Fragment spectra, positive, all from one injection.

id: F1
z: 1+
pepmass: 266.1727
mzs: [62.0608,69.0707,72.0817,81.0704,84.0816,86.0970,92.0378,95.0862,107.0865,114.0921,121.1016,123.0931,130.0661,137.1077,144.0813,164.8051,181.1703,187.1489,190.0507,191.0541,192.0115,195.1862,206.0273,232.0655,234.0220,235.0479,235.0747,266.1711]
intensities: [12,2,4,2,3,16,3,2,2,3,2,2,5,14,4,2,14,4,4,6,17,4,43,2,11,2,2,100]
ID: Small ions: 114.0921 C6H12NO+, 86.0970 C5H12N+, 84.0816 C5H10N+, 69.0707 C5H9+, 62.0608 C2H8NO+. Commonly read as 86.0970 (leucine or isoleucine immonium), though other structures fit. Formula: undetermined. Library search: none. It comes off at 8.0 min.

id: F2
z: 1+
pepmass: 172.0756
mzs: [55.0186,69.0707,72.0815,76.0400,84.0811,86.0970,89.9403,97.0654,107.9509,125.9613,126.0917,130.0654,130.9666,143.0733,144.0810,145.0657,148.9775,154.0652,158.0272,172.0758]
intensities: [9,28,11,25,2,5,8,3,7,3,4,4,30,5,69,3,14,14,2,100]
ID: Ion formula C11H10NO+; adduct and structure open. It comes off at 8.0 min.

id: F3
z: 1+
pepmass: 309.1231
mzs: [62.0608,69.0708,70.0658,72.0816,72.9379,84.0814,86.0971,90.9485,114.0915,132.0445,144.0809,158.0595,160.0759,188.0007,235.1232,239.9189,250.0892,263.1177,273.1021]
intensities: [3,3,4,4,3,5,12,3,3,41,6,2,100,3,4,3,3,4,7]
ion: [null,null,null,"C4H10N+",null,"C5H10N+",null,null,null,"C8H6NO+","C10H10N+",null,"C10H10NO+",null,null,null,null,null,null]
ID: C18H17N2O3+; most likely C18H16N2O3 as [M+H]+. No structure assigned. Estimated probability 0.77. It comes off at 8.0 min.

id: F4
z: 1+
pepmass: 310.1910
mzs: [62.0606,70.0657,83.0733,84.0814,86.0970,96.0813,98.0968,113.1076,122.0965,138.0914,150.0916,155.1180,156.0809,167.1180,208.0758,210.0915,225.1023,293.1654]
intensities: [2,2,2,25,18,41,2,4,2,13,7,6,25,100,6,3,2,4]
ion: [null,null,null,"C5H10N+","C5H12N+","C6H10N+",null,"C6H13N2+",null,"C8H12NO+","C9H12NO+","C8H15N2O+","C11H10N+","C9H15N2O+","C14H10NO+",null,null,"C19H21N2O+"]
ID: Best ion formula, uncertain: C19H24N3O+. Estimated probability 0.51. It comes off at 8.0 min.

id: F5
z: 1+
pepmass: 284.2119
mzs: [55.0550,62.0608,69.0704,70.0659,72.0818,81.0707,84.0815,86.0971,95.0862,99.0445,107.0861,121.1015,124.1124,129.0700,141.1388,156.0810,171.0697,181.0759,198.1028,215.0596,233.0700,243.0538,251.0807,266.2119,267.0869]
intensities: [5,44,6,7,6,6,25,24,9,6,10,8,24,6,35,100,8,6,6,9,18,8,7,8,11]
ion: ["C4H7+",null,"C5H9+","C4H8N+","C4H10N+","C6H9+","C5H10N+","C5H12N+","C7H11+",null,"C8H11+","C9H13+","C8H14N+","C10H9+","C8H17N2+","C11H10N+",null,null,"C12H12N3+",null,null,null,null,null,null]
ID: Best ion formula, uncertain: C18H26N3+. Estimated probability 0.57. It comes off at 8.1 min.

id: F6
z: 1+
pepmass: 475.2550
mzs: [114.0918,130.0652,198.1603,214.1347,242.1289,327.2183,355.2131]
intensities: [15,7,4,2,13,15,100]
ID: Small ions: 130.0652 C9H8N+, 114.0918 C6H12NO+. Ranked ion formulas (unconfirmed): C24H35N4O6+ (score 0.18, explains 90%). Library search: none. It comes off at 8.1 min.

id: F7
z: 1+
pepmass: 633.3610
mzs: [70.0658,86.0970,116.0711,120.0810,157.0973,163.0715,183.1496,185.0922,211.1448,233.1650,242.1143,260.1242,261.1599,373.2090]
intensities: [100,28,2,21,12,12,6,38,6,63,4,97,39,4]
ion: ["C4H8N+","C5H12N+",null,"C8H10N+","C7H13N2O2+","C5H11N2O4+","C10H19N2O+","C8H13N2O3+","C11H19N2O2+","C14H21N2O+","C10H16N3O4+","C8H16N6O4+•",null,null]
ID: Best ion formula, uncertain: C31H49N6O8+. This spectrum alone may not be enough to confirm it. Estimated probability 0.77. It comes off at 8.1 min.

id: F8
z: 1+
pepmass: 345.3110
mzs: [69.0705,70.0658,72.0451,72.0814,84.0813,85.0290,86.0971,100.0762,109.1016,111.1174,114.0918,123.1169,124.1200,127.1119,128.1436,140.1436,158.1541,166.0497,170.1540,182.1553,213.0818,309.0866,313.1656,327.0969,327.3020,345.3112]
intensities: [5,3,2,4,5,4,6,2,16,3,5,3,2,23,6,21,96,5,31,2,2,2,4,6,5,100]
ion: ["C5H9+",null,null,"C4H10N+","C5H10N+",null,"C5H12N+",null,"C8H13+",null,"C6H12NO+",null,null,"C8H15O+","C8H18N+","C9H18N+","C9H20NO+",null,"C10H20NO+",null,null,null,null,null,"C19H39N2O2+","C19H41N2O3+ precursor"]
ID: Best ion formula, uncertain: C19H41N2O3+. Estimated probability 0.53. It comes off at 8.1 min.

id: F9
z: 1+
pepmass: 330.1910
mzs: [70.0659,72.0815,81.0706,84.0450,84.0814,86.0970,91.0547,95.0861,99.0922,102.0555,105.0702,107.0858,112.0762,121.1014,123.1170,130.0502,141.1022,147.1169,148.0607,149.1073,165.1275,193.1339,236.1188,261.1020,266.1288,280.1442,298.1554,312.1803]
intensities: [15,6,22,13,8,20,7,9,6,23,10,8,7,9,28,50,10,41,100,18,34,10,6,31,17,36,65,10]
ion: ["C4H8N+","C4H10N+","C6H9+","C4H6NO+","C5H10N+","C5H12N+","C7H7+","C7H11+",null,"C4H8NO2+","C8H9+","C8H11+","C6H10NO+","C9H13+","C9H15+","C5H8NO3+",null,"C11H15+","C5H10NO4+",null,"C11H17O+",null,null,null,null,null,null,null]
ID: C16H28NO6+; most likely C16H27NO6 as [M+H]+. No structure assigned. Class: Carboxylic acids and derivatives. Estimated probability 0.83. It comes off at 8.1 min.
Ranked candidates for C16H27NO6 [M+H]+: CC(C)(C)OC(=O)NC(CCC(=O)OC1CCCCC1)C(=O)O (0.30); CCCCCCCCC(=O)CC(=O)NC(CCC(=O)O)C(=O)O (in silico) (0.08); not listed (0.62)

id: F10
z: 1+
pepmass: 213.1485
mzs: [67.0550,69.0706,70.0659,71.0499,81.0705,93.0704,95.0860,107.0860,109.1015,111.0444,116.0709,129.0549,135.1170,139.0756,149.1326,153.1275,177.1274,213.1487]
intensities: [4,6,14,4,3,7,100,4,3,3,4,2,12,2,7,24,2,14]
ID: Losses from the precursor: C2H4O2 to 153.1275. Small ions: 153.1275 C10H17O+, 149.1326 C11H17+, 135.1170 C10H15+, 95.0860 C7H11+, 93.0704 C7H9+, 69.0706 C5H9+. Formula: undetermined. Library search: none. It comes off at 8.2 min.

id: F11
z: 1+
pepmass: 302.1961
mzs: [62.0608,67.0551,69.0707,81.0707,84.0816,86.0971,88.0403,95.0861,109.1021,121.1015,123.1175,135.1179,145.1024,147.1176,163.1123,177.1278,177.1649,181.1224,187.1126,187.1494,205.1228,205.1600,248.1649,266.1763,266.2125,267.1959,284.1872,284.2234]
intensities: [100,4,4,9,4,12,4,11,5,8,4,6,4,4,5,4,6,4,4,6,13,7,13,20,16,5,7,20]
ion: ["C2H8NO+",null,null,"C6H9+",null,"C5H12N+",null,"C7H11+","C8H13+","C9H13+","C9H15+","C10H15+","C11H13+",null,"C11H15O+",null,"C13H21+","C11H17O2+","C13H15O+","C14H19+","C13H17O2+","C14H21O+","C15H22NO2+","C15H24NO3+",null,null,"C15H26NO4+",null]
ID: C15H28NO5+; most likely C15H27NO5 as [M+H]+. No structure assigned. Estimated probability 0.84. It comes off at 8.2 min.

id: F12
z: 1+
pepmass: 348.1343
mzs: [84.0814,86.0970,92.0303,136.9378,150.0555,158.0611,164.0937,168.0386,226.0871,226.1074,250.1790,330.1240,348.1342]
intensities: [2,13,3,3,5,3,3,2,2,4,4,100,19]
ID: Best ion formula, uncertain: C20H18N3O3+. It comes off at 8.2 min.

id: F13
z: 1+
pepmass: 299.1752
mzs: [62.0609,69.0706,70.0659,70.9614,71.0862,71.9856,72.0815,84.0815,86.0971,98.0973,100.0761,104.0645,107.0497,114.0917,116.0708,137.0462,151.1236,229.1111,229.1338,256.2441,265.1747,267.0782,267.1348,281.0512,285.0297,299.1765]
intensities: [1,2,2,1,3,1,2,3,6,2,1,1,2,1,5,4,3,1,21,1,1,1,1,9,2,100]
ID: Small ions: 151.1236 C9H15N2+, 116.0708 C5H10NO2+, 114.0917 C6H12NO+, 107.0497 C7H7O+, 100.0761 C5H10NO+, 98.0973 C6H12N+, 86.0971 C5H12N+, 84.0815 C5H10N+, 72.0815 C4H10N+, 71.0862 C5H11+, 70.0659 C4H8N+, 69.0706 C5H9+. Commonly read as 86.0971 (leucine or isoleucine immonium), though other structures fit. Formula: undetermined. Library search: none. It comes off at 8.2 min.

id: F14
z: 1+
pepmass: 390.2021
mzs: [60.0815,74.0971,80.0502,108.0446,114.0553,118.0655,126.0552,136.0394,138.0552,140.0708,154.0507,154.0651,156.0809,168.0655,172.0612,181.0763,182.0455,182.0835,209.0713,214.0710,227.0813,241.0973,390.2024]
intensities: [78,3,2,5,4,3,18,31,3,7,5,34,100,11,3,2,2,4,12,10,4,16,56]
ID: Small ions: 156.0809 C11H10N+, 140.0708 C7H10NO2+, 136.0394 C7H6NO2+, 126.0552 C6H8NO2+, 60.0815 C3H10N+. Formula: undetermined. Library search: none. It comes off at 8.2 min.

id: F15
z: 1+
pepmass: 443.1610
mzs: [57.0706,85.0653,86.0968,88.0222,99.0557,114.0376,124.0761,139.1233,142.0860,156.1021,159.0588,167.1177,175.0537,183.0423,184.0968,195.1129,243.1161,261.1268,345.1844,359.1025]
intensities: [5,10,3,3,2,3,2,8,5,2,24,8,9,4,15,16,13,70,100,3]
ion: ["C4H9+","C5H9O+",null,null,null,null,null,"C8H15N2+","C7H12NO2+",null,"C6H11N2OS+","C9H15N2O+","C6H11N2O2S+","C5H12O5P+","C9H14NO3+","C10H15N2O2+","C12H20O3P+","C12H22O4P+",null,null]
ID: C16H32N2O8PS+; most likely C16H31N2O8PS as [M+H]+. No structure assigned. Class: Carboxylic acids and derivatives. Estimated probability 0.90. It comes off at 8.2 min.

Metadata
Source: Caenorhabditis elegans
Acquired on: Q Exactive HF
Study design: Comparative metabolomics of C. elegans mutants lacking lysosome-related organelles (glo-1) or carboxylesterases (cest genes) against wild type, to find which modular ascarosides and glucosides depend on them. Worm body (endo) and spent medium (exo) extracts were analysed.
Method: MS2 acquisition: top5
Genotype: glo-1 null mutant
Material: spent medium (exo-metabolome)
Dataset: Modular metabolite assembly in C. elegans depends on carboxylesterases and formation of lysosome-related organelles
